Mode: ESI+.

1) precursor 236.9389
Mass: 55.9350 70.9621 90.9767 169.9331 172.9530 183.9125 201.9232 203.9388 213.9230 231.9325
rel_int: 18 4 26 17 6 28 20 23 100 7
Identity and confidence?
Reads as inorganic or metal-containing ion. Estimated probability 0.80. RT = 0.1 min

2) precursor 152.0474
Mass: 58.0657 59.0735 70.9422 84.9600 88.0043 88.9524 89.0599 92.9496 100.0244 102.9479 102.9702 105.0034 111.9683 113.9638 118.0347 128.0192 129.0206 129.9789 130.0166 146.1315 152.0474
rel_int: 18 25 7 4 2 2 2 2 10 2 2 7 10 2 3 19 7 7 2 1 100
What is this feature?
By mass alone: 89.0599 C4H9O2+, 58.0657 C3H8N+. No formula scored well. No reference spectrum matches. RT = 0.1 min

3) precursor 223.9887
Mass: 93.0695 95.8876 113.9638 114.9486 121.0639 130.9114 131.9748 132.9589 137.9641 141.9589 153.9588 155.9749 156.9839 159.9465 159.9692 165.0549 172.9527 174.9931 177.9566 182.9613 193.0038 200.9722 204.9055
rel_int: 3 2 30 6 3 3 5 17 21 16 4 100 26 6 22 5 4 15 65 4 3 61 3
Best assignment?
Reads as inorganic or metal-containing ion. Estimated probability 0.80. RT = 0.1 min

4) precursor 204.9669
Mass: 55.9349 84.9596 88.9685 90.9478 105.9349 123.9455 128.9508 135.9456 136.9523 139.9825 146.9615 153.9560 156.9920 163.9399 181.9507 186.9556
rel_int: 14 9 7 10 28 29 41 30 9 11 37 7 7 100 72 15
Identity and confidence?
Reads as inorganic or metal-containing ion. Estimated probability 0.80. RT = 0.1 min

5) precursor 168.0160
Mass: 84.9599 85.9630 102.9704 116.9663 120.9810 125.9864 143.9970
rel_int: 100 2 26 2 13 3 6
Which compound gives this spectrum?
Reads as inorganic or metal-containing ion. Estimated probability 0.80. RT = 0.2 min

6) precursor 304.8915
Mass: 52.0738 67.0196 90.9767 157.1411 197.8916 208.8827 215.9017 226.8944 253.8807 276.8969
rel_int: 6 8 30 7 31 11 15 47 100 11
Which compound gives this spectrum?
Reads as inorganic or metal-containing ion. Estimated probability 0.80. RT = 0.2 min

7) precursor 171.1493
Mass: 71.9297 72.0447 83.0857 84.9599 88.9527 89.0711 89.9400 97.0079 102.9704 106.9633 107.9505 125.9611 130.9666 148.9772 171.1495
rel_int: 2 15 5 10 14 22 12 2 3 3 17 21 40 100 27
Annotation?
Ion formula probably C9H19N2O+. Much of the strong signal is not assigned to this ion. RT = 0.2 min

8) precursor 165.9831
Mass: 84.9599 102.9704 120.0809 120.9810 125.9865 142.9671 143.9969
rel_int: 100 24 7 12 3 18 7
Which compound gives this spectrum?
Reads as inorganic or metal-containing ion. Estimated probability 0.80. RT = 0.2 min

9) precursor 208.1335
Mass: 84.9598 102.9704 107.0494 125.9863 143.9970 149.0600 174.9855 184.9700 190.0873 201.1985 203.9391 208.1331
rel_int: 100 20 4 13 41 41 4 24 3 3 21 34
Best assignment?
Ion formula probably C12H18NO2+. Much of the strong signal is not assigned to this ion. RT = 0.2 min

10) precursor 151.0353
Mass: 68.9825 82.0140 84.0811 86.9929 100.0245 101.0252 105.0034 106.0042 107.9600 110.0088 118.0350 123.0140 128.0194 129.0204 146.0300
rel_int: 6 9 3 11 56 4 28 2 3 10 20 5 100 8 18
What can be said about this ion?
Likely magnesium adduct ion: MgC5H7N2O2+. Estimated probability 0.79. RT = 0.2 min

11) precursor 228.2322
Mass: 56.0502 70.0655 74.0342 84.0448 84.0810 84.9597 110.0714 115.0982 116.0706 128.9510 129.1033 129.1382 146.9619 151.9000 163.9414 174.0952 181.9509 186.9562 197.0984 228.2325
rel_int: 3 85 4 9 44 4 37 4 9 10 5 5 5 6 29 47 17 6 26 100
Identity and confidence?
Ion C14H30NO+, likely [M+H]+ of C14H29NO; structure open. RT = 0.2 min

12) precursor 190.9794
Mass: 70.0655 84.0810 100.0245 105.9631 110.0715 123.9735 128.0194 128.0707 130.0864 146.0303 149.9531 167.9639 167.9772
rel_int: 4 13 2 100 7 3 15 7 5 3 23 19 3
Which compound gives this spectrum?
Reads as inorganic or metal-containing ion. Estimated probability 0.80. RT = 0.2 min

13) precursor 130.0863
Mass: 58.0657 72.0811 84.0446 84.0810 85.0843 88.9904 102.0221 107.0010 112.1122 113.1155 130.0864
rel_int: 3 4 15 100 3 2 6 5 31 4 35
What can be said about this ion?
Tentatively Pipecolic acid, O=C(O)C1CCCCN1 (C6H11NO2, [M+H]+). Estimated probability 0.60. RT = 0.2 min.
Structure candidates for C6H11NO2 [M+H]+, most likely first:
- Pipecolic acid, O=C(O)C1CCCCN1: 0.60
- none of these: 0.40
Assigned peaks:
- 84.0446: C4H6NO+ loss of C2H6O
- 84.0810: C5H10N+ loss of CH2O2
- 130.0864: precursor

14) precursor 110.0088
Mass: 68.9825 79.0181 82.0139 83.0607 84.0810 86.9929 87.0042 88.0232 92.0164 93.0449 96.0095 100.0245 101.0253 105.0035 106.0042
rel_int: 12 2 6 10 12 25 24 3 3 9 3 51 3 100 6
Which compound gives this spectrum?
Likely magnesium adduct ion: MgC3H4NO2+. Estimated probability 0.96. RT = 0.2 min

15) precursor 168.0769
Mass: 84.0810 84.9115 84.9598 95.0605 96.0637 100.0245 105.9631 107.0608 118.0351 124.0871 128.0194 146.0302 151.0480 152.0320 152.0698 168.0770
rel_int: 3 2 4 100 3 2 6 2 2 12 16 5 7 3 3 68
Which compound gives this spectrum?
[M+H]+ of C7H9N3O2, probably Spinacine, O=C(O)C1Cc2[nH]cnc2CN1. Likely class: Carboxylic acids and derivatives. A better scan would help confirm this. Estimated probability 0.80. RT = 0.2 min.
Structure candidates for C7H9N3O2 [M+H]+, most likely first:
- Spinacine, O=C(O)C1Cc2[nH]cnc2CN1: 0.80
- none of these: 0.20
Assigned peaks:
- 95.0605: C5H7N2+ loss of C2H3NO2
- 124.0871: C6H10N3+ loss of CO2
- 168.0770: precursor
